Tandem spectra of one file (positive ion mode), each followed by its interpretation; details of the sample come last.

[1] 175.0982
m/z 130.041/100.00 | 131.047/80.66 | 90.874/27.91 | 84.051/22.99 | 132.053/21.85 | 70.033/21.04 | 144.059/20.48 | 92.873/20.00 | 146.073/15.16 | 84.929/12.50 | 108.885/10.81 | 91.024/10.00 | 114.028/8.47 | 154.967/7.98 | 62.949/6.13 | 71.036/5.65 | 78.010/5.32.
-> Tentative composition C9H11N4+. (p = 0.64). Retention 0.3 min.
Fragment ions: 131.047: C7H5N3+•; 130.041: C7H4N3+ loss of C2H7N

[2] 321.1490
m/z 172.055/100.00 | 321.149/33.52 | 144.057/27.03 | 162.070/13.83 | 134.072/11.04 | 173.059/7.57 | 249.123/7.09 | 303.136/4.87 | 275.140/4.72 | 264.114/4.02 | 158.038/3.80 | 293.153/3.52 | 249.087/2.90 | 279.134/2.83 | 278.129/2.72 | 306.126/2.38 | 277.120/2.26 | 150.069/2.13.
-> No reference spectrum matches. Formula candidates: C13H25N2O5S+ 0.26. Retention 3.0 min.

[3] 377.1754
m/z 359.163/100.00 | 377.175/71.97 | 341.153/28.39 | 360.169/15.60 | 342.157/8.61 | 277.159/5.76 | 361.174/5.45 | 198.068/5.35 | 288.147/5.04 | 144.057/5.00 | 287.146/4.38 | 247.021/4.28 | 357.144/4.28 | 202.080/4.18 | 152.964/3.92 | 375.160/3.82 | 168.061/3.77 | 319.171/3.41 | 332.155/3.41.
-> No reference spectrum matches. Formula: undetermined. Mass differences fit H2O to 359.163, 2 H2O to 341.153. Retention 3.6 min.

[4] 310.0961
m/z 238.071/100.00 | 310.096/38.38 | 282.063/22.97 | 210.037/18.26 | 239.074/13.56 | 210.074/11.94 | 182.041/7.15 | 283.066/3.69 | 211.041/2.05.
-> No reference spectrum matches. Formula candidates: C11H20NO7S+ 0.14. Retention 2.6 min.

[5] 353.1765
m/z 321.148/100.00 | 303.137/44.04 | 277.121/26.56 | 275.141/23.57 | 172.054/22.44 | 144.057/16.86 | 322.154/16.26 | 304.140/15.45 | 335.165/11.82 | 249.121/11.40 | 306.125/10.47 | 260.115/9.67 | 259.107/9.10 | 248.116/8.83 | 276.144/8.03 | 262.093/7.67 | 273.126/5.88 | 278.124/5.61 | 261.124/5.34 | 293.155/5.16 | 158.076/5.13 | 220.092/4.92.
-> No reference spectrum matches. Formula: undetermined. Mass differences fit H2O to 335.165, CH4O to 321.148. Retention 2.9 min.

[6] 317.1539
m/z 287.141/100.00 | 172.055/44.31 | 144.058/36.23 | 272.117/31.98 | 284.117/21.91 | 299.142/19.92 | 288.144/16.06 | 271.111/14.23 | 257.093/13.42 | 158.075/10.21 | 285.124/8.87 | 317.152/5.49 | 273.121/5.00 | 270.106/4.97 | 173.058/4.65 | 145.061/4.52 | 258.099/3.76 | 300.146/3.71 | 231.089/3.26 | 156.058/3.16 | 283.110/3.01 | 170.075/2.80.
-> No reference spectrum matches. Formula candidates: C14H25N2O4S+ 0.27. Mass differences fit H2O to 299.142, C2H6O to 271.111. Retention 3.4 min.

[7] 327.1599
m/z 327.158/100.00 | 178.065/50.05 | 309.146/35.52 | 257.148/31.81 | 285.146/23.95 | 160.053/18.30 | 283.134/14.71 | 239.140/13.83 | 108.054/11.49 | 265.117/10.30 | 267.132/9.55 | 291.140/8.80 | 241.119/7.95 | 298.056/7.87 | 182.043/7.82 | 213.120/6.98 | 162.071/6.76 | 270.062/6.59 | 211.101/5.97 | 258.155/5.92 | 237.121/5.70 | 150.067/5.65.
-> Tentative composition C20H23O4+. Retention 2.7 min.

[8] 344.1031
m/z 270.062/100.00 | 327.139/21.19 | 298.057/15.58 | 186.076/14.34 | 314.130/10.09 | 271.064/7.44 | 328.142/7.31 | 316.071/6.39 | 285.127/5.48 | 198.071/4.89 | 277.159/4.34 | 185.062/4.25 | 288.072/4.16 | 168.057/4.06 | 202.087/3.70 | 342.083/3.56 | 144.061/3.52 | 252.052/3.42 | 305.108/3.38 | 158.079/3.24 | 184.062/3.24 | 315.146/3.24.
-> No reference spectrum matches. Formula candidates: C15H17F3N3OS+ 0.63. If right, neutral C15H16F3N3OS, [M+H]+. If C15H17F3N3OS+: main product ions: 316.071 C13H13F3N3OS+, 168.057 C7H7FN3O+. Retention 3.5 min.

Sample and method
MS platform: impact HD
Run type: pooled QC
Dataset: Mount Pisgah Mushrooms 2019 Samples
Accession: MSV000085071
